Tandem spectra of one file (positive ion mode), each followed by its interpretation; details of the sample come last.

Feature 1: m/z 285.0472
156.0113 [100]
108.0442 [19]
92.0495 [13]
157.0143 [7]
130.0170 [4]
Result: Likely Sulfaethidole, CCc1nnc(NS(=O)(=O)c2ccc(N)cc2)s1 (C10H12N4O2S2, [M+H]+). Retention time: 2.8 min.
Fragment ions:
- 156.0113: C6H6NO2S+ from *S(=O)(=O)c1ccc(N)cc1
- 108.0442: C6H6NO+
- 92.0495: C6H6N+ from *c1ccc(N)cc1
Structure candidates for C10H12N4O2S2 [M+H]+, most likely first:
- Sulfaethidole, CCc1nnc(NS(=O)(=O)c2ccc(N)cc2)s1 0.89
- something else 0.11

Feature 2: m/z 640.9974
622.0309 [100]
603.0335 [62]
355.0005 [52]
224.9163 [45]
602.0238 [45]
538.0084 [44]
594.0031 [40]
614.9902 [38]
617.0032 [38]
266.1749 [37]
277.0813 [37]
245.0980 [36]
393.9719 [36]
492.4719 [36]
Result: Unknown. Retention time: 3.6 min.

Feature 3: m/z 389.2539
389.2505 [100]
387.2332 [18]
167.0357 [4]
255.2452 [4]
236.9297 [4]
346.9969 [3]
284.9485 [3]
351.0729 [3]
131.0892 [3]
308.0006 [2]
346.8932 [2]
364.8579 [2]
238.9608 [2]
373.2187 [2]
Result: No annotation. Retention time: 3.7 min.

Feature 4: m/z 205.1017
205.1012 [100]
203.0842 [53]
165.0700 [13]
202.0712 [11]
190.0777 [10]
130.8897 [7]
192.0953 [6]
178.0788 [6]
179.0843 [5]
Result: Best ion formula, uncertain: C16H13+. A better scan would help confirm this. Retention time: 4.4 min.

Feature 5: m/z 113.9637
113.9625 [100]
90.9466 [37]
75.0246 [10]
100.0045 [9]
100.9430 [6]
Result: Likely iron adduct ion: FeC2H4NO+. A better scan would help confirm this. Retention time: 4.6 min.

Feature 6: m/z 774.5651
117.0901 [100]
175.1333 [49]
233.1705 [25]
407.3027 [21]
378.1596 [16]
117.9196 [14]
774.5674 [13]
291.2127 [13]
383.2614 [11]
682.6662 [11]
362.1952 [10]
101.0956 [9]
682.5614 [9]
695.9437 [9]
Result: [M+H]+ of C39H80O14; best candidate, uncertain: CC(O)COC(C)COC(C)COC(C)COC(C)COC(C)COC(C)COC(C)COC(C)COC(C)COC(C)COC(C)COC(C)CO. The selected precursor is its M+1 isotope peak. Retention time: 5.8 min.

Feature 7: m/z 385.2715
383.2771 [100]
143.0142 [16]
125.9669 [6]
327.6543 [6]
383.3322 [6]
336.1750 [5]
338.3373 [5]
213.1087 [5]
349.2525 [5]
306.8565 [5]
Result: Best ion formula, uncertain: C20H42KO4+. Another ion of the same compound would help confirm this. Some main peaks are unassigned, so the spectrum may be mixed. Retention time: 7.4 min.

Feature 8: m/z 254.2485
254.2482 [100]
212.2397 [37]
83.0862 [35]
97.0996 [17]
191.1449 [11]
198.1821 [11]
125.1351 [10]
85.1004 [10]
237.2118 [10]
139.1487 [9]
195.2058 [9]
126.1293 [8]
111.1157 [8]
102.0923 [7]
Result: Best ion formula, uncertain: C16H32NO+. Retention time: 10.3 min.

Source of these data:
Species named by the depositors: Homo sapiens
Instrument: maXis
Study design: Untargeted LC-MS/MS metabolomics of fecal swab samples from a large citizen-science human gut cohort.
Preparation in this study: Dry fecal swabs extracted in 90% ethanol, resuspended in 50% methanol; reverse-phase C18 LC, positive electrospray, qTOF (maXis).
Project: AmericanGut3K dataset
